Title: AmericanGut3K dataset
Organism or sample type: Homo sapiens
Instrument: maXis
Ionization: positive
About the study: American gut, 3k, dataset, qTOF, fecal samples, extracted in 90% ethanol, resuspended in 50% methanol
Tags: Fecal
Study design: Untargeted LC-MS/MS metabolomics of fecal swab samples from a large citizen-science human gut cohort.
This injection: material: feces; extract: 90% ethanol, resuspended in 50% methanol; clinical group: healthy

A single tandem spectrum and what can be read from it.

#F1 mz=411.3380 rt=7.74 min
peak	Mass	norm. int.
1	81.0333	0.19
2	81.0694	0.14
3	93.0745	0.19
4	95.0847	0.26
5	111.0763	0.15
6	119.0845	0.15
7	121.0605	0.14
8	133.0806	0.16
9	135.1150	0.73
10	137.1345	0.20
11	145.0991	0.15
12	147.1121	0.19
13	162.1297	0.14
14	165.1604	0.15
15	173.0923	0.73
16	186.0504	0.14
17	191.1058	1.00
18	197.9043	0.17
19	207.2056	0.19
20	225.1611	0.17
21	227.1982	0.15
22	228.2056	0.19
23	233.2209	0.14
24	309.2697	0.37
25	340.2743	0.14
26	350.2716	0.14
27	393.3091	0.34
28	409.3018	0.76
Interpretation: Fragments with one fitting formula: 135.1150 C10H15+, 119.0845 C9H11+, 95.0847 C7H11+, 81.0694 C6H9+, 81.0333 C5H5O+.
